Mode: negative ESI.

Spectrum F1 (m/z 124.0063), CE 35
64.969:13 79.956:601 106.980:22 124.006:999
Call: Reads as inorganic or metal-containing ion. Estimated probability 0.80. tR 679 s.

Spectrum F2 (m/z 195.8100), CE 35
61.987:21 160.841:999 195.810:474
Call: Reads as inorganic or metal-containing ion. This scan alone may not settle the call. Estimated probability 0.78. tR 684 s.

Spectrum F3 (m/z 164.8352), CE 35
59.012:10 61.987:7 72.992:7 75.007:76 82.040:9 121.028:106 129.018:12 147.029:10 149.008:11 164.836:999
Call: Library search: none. No confident formula. tR 682 s.

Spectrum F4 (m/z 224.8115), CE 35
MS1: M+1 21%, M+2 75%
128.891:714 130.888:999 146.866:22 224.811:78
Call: Reads as inorganic or metal-containing ion. Estimated probability 0.80. tR 687 s.

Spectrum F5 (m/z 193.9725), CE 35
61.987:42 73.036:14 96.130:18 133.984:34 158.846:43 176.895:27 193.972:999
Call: Reads as inorganic or metal-containing ion. Estimated probability 0.80. tR 698 s.

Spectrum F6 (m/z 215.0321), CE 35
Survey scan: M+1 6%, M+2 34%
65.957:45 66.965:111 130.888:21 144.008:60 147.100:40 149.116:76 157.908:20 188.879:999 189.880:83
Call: Ion formula probably C5H12O7P-. This ion alone may not settle the call. tR 682 s.

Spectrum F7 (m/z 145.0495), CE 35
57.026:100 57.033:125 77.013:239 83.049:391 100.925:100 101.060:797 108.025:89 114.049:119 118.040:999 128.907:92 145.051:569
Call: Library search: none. No confident formula. Losses from the precursor: CO2 to 101.060. By mass alone: 118.040 C6H4N3-, 57.033 C3H5O-. tR 693 s.

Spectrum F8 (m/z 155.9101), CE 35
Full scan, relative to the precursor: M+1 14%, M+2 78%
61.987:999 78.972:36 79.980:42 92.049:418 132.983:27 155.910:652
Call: Reads as inorganic or metal-containing ion. Estimated probability 0.80. tR 691 s.

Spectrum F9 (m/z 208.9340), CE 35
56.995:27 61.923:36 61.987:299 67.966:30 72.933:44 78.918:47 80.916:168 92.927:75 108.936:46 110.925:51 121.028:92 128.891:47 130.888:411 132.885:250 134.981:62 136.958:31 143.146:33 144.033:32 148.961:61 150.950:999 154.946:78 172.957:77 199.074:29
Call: Reads as inorganic or metal-containing ion. Estimated probability 0.65. tR 693 s.

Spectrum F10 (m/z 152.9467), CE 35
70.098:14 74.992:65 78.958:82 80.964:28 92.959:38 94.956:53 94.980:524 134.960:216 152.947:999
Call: Reads as inorganic or metal-containing ion. Estimated probability 0.80. The spectrum may be mixed. tR 697 s.

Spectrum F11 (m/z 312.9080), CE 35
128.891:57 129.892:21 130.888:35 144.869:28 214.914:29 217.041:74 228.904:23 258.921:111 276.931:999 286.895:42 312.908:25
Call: Reads as inorganic or metal-containing ion. Estimated probability 0.80. tR 688 s.

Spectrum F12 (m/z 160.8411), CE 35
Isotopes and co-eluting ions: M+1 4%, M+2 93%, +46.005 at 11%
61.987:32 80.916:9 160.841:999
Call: Reads as inorganic or metal-containing ion. Estimated probability 0.80. tR 679 s.

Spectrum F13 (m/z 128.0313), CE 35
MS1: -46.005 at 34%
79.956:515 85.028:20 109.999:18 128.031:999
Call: Reads as inorganic or metal-containing ion. Estimated probability 0.80. tR 698 s.

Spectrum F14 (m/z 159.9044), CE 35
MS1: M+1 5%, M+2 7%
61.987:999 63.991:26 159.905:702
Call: Reads as inorganic or metal-containing ion. Estimated probability 0.80. tR 690 s.

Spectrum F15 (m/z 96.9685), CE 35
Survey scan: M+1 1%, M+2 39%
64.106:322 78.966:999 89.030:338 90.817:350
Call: Reads as inorganic or metal-containing ion. This scan alone may not settle the call. Estimated probability 0.78. tR 687 s.

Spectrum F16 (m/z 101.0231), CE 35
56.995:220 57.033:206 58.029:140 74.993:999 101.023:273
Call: Ion formula probably C4H5O3-. The spectrum may be mixed. tR 696 s.

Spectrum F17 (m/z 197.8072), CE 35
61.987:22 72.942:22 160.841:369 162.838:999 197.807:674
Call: Reads as inorganic or metal-containing ion. This scan alone may not settle the call. Estimated probability 0.77. tR 681 s.

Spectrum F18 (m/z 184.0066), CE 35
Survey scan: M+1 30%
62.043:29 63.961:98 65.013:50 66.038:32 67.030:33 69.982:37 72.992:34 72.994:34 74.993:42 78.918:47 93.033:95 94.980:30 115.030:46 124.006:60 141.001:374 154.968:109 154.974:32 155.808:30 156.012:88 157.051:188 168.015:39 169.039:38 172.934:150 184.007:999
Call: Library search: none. No confident formula. Losses from the precursor: CO to 156.012, HNCO to 141.001. By mass alone: 72.992 C2HO3-. tR 700 s.

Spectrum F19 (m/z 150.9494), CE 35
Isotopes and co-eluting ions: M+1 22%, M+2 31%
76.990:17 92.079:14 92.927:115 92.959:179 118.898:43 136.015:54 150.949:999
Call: Reads as inorganic or metal-containing ion. Estimated probability 0.80. tR 683 s.

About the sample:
Acquired on: Q Exactive
Dose: 90 nM
Treatment: 13C7,15N-labelled homarine
Method: HILIC negative mode DDA
Setting: Puget Sound seawater, 8 m depth, summer
Time: 48 hours
Material: marine particulate matter on filter
Latitude and longitude as deposited: 48.15 N, 123.01 W
Data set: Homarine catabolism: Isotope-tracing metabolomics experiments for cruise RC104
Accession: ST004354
